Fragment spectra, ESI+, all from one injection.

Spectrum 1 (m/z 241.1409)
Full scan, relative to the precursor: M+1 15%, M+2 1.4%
41.038   16 C3H5+, 43.054   100 C3H7+ (C10H14O4 lost), 45.032   21 C2H5O+ (C11H16O3 lost), 53.038   16 C4H5+ (C9H16O4 lost), 55.054   15 C4H7+ (C9H14O4 lost), 55.062   14
57.070   22 C4H9+ (C9H12O4 lost), 58.065   12, 65.037   16 C5H5+ (C8H16O4 lost), 69.070   18 C5H9+ (C8H12O4 lost), 71.049   29 C4H7O+ (C9H14O3 lost), 85.029   22 C4H5O2+ (C9H16O2 lost)
121.105   13, 205.158   26
Assignment: Tentative composition C13H21O4+. May be an in-source fragment. Confidence 0.79. RT 503 s. CE 20.

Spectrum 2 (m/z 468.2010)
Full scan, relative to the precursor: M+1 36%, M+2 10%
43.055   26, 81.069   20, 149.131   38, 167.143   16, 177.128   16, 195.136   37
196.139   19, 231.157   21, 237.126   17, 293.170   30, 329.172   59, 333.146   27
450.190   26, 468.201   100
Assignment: Fragments with one fitting formula: 149.131 C11H17+. RT 503 s. CE 20.

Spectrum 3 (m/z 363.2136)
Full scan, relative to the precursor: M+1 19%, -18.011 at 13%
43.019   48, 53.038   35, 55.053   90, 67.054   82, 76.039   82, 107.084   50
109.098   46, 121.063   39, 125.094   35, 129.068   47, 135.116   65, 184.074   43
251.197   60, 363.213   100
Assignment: Fragments with one fitting formula: 135.116 C10H15+, 121.063 C8H9O+, 76.039 C2H6NO2+, 67.054 C5H7+, 55.053 C4H7+. RT 504 s. CE 20.

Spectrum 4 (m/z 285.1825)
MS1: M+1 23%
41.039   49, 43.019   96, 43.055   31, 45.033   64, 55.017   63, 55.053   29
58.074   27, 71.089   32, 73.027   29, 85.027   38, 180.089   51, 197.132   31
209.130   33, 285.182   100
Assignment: Tentative composition C19H25O2+. RT 504 s. CE 20.

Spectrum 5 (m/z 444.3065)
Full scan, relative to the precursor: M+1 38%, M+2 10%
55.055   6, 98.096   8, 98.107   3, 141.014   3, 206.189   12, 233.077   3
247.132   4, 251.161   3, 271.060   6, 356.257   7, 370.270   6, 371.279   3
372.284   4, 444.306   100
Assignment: Tentative composition C27H42NO4+. RT 504 s. CE 20.

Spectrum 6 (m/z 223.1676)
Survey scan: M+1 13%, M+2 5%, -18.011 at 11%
41.038   58 C3H5+ (C11H18O2 lost), 43.018   89 C2H3O+ (C12H20O lost), 43.054   100 C3H7+ (C11H16O2 lost), 53.038   27 C4H5+ (C10H18O2 lost), 55.017   18 C3H3O+ (C11H20O lost), 67.054   57 C5H7+ (C9H16O2 lost)
71.050   23, 79.054   17 C6H7+ (C8H16O2 lost), 122.057   18, 128.056   25, 135.044   20, 161.093   15
177.128   23, 179.114   19
Assignment: Tentative composition C14H23O2+. Confidence 0.66. RT 504 s. CE 20.

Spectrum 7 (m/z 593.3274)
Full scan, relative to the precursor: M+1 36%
116.070   5 C5H10NO2+, 126.090   7 C7H12NO+, 166.085   13 C9H12NO2+, 254.171   8, 257.127   5 C15H17N2O2+, 271.141   5
285.157   5, 343.162   82 C19H23N2O4+, 344.170   100 C19H24N2O4+•, 345.179   54 C19H25N2O4+, 468.244   7, 470.259   13
591.311   16, 593.326   98 C33H45N4O6+ (precursor)
Assignment: Likely formula C33H44N4O6 ([M+H]+, ion C33H45N4O6+). Confidence 0.83. RT 505 s. CE 20.
Ranked candidates for C33H44N4O6 [M+H]+: CCC1=C(C)C(=O)NC1CC1=NC(=Cc2[nH]c(CC3NC(=O)C(CC)C3C)c(C)c2CCC(=O)O)C(CCC(=O)O)=C1C (in silico) 0.12 | CCC=C(C)C(Cc1[nH]c(C=C2N=C(CC3NC(=O)C(C)=C3CC)C(C)=C2CCC(=O)O)c(CCC(=O)O)c1C)NC=O 0.04 | none of these 0.84

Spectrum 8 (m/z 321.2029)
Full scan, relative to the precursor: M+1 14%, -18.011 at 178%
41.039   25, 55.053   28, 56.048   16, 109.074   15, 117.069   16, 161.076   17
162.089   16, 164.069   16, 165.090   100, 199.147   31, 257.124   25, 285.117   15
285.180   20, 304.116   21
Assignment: Tentative composition C19H29O4+. RT 505 s. CE 20.

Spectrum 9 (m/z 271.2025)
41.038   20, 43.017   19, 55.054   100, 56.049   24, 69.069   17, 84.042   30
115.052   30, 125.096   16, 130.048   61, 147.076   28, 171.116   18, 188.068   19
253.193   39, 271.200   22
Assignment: Precursor loses H2O to 253.193. Fragments with one fitting formula: 125.096 C8H13O+, 69.069 C5H9+, 56.049 C3H6N+, 55.054 C4H7+, 43.017 C2H3O+, 41.038 C3H5+. The spectrum may be mixed. RT 506 s. CE 20.

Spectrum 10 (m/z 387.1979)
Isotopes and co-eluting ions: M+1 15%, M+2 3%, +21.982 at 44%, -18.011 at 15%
43.018   20 C2H3O+, 43.053   27 C3H7+, 45.034   18 C2H5O+, 55.054   28 C4H7+, 57.033   23 C3H5O+, 109.099   48 C8H13+
123.079   15 C8H11O+, 133.099   30 C10H13+, 135.116   49 C10H15+, 149.130   30, 175.146   22, 193.157   40 C13H21O+ (C6H10O7 lost)
211.131   17 C12H19O3+ (C7H12O5 lost), 211.167   100 C13H23O2+ (C6H8O6 lost)
Assignment: Likely formula C19H30O8 ([M+H]+, ion C19H31O8+). Confidence 0.78. RT 507 s. CE 20.

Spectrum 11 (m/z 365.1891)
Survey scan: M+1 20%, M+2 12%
43.018   17 C2H3O+, 43.053   20 C3H7+, 53.038   25 C4H5+, 61.010   18 C2H5S+, 79.054   25 C6H7+, 84.080   96 C5H10N+
123.079   48 C8H11O+, 153.126   47 C10H17O+, 171.083   100 C9H15OS+ (C7H18N2O2S lost), 219.085   89 C10H19OS2+ (C6H14N2O2 lost), 254.154   57 C14H24NOS+ (C2H9NO2S lost), 255.159   21
317.184   50, 365.189   71 C16H33N2O3S2+ (precursor)
Assignment: Likely formula C16H32N2O3S2 ([M+H]+, ion C16H33N2O3S2+). This scan alone may not settle the call. Confidence 0.72. RT 508 s. CE 20.
Ranked candidates for C16H32N2O3S2 [M+H]+: CSCCC(CCCCC(=O)NCCCCC(N)C(=O)O)SC (in silico) 0.13 | none of these 0.87

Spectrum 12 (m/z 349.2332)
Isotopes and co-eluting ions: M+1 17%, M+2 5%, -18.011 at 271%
41.038   38 C3H5+, 79.054   23 C6H7+, 81.069   23 C6H9+, 129.069   23 C10H9+, 133.100   27 C10H13+, 136.040   20
163.111   38 C11H15O+ (C10H18O3 lost), 173.093   26, 253.193   50 C19H25+ (C2H8O4 lost), 271.204   40 C19H27O+ (C2H6O3 lost), 314.218   19, 331.224   100 C21H31O3+ (H2O lost)
332.227   47, 349.235   25 C21H33O4+ (precursor)
Assignment: Tentative composition C21H33O4+. Confidence 0.53. RT 509 s. CE 20.
Ranked candidates for C21H32O4 [M+H]+: CC(=O)C1(O)CCC2C3CCC4CC(O)CCC4(C)C3C(=O)CC21C 0.23 | none of these 0.77

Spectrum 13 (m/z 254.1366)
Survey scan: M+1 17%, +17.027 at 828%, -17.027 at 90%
41.039   26 C3H5+, 41.050   11, 43.018   33 C2H3O+, 53.037   15 C4H5+, 55.018   15 C3H3O+ (C10H17NO3 lost), 55.054   100 C4H7+ (C9H13NO4 lost)
67.055   14, 79.054   19 C6H7+ (C7H13NO4 lost), 83.082   9, 119.086   11 C9H11+ (C4H9NO4 lost), 128.059   13, 130.049   11 C5H8NO3+ (C8H12O lost)
163.110   11 C11H15O+ (C2H5NO3 lost), 219.133   13
Assignment: Tentative composition C13H20NO4+. This scan alone may not settle the call. Confidence 0.79. RT 510 s. CE 20.

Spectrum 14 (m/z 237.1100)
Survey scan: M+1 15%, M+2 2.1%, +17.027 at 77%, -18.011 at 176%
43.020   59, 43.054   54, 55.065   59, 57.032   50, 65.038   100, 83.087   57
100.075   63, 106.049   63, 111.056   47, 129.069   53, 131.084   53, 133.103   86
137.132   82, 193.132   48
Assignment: Fragments with one fitting formula: 129.069 C10H9+, 100.075 C5H10NO+, 65.038 C5H5+, 43.054 C3H7+. RT 511 s. CE 20.

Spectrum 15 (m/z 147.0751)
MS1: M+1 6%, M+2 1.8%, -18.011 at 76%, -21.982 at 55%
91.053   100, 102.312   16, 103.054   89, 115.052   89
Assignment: Tentative composition C5H11N2O3+. Much of the strong signal is not assigned to this ion. RT 511 s. CE 20.

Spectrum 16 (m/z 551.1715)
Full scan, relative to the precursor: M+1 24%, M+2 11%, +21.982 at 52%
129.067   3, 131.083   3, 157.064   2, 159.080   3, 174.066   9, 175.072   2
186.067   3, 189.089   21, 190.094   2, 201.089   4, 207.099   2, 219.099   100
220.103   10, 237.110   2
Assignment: Unassigned. RT 511 s. CE 20.

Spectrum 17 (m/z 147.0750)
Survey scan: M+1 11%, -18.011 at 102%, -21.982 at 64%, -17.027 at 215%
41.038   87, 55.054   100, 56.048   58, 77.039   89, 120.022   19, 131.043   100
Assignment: Tentative composition C5H11N2O3+. RT 511 s. CE 20.

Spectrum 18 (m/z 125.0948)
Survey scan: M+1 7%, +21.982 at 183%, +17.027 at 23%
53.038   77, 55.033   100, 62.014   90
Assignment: Tentative composition C8H13O+. RT 512 s. CE 20.

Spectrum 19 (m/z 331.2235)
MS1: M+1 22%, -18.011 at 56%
41.038   38 C3H5+, 55.054   19 C4H7+, 57.070   30 C4H9+, 60.080   14, 67.054   14 C5H7+, 95.086   15 C7H11+
123.079   11 C8H11O+, 157.099   11 C12H13+ (C9H18O3 lost), 161.095   21 C11H13O+ (C10H18O2 lost), 253.193   26 C19H25+ (C2H6O3 lost), 271.202   32, 295.202   25
313.213   23, 331.224   100 C21H31O3+ (precursor)
Assignment: Likely formula C21H30O3 ([M+H]+, ion C21H31O3+). Confidence 0.84. RT 512 s. CE 20.
Ranked candidates for C21H30O3 [M+H]+: Trestolone acetate, CC(=O)OC1CCC2C3C(C)CC4=CC(=O)CCC4C3CCC12C 0.16 | 16,17-Epoxypregnenolone, CC(=O)C12OC1CC1C3CC=C4CC(O)CCC4(C)C3CCC12C 0.07 | Bezisterim, C#CC1(O)CCC2C3C(O)C=C4CC(O)CCC4(C)C3CCC21C 0.06 | Dehydroepiandrosterone acetate, CC(=O)OC1CCC2(C)C(=CCC3C4CCC(=O)C4(C)CCC32)C1 0.06 | none of these 0.65

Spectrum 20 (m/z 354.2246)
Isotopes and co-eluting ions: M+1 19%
41.038   27 C3H5+, 43.017   15 C2H3O+, 43.054   53 C3H7+, 45.033   46 C2H5O+, 55.055   18 C4H7+, 57.069   19 C4H9+
59.072   16, 60.080   23 C3H10N+, 69.069   20 C5H9+, 105.069   14 C8H9+, 162.089   15, 193.119   35
222.134   17, 354.223   100 C19H32NO5+ (precursor)
Assignment: Tentative composition C19H32NO5+. This scan alone may not settle the call. Confidence 0.69. RT 513 s. CE 20.

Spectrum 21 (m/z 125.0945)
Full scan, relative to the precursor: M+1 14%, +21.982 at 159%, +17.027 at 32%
55.017   100 C3H3O+ (C5H10 lost), 57.436   17, 62.762   17, 65.257   17
Assignment: Tentative composition C8H13O+. This scan alone may not settle the call. Confidence 0.88. RT 514 s. CE 20.

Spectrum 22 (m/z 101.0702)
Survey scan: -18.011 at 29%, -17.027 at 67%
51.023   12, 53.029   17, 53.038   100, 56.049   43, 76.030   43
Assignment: Precursor loses CH3NO to 56.049. Fragments with one fitting formula: 56.049 C3H6N+, 53.038 C4H5+. RT 514 s. CE 20.

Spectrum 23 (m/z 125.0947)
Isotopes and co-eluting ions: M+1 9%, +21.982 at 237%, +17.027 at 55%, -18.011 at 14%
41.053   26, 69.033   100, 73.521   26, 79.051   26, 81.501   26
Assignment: Tentative composition C8H13O+. Much of the strong signal is not assigned to this ion. RT 514 s. CE 20.

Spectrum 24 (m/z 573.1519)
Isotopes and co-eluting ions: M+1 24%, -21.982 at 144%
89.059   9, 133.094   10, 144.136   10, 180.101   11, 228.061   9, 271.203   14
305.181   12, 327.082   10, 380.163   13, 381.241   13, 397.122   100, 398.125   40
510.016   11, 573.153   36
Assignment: Precursor loses C6H8O6 to 397.122. Fragments with one fitting formula: 89.059 C4H9O2+. RT 515 s. CE 20.

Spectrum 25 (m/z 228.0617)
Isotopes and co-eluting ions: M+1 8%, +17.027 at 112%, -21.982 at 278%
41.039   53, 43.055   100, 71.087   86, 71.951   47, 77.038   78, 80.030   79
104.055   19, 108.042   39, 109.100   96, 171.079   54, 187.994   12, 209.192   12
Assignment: Tentative composition C11H11NNaO3+. This ion alone may not settle the call. Much of the strong signal is not assigned to this ion. RT 517 s. CE 20.

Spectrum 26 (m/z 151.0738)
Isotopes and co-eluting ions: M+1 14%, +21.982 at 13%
41.038   39 C3H5+ (C6H6O2 lost), 43.016   99, 55.017   56 C3H3O+ (C6H8O lost), 55.052   100, 79.054   42 C6H7+ (C3H4O2 lost), 80.061   88
95.085   47 C7H11+ (C2O2 lost)
Assignment: The ion is C9H11O2+. Confidence 0.96. RT 518 s. CE 20.

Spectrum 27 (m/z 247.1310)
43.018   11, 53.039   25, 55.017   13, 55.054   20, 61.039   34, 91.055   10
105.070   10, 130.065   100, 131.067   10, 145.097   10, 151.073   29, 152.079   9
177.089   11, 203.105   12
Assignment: The ion is C15H19O3+. This scan alone may not settle the call. Much of the strong signal is not assigned to this ion. The spectrum may be mixed. RT 518 s. CE 20.

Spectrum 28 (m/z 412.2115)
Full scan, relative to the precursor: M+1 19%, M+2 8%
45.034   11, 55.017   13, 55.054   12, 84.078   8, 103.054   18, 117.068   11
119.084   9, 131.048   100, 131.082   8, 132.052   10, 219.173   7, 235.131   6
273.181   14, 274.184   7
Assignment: Fragments with one fitting formula: 119.084 C9H11+, 103.054 C8H7+, 55.017 C3H3O+. RT 518 s. CE 20.

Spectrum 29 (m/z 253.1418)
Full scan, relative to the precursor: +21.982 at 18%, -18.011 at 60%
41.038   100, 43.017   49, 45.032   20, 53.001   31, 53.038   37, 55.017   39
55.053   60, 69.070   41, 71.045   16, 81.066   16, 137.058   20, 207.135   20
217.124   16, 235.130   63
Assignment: Fragments with one fitting formula: 69.070 C5H9+, 53.038 C4H5+, 43.017 C2H3O+, 41.038 C3H5+. RT 519 s. CE 20.

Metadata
Organism or sample type: Homo sapiens
Mass spectrometer: Bruker TIMS tof MS
Material: urine
Extract: FASP residue (concentrate)
Sample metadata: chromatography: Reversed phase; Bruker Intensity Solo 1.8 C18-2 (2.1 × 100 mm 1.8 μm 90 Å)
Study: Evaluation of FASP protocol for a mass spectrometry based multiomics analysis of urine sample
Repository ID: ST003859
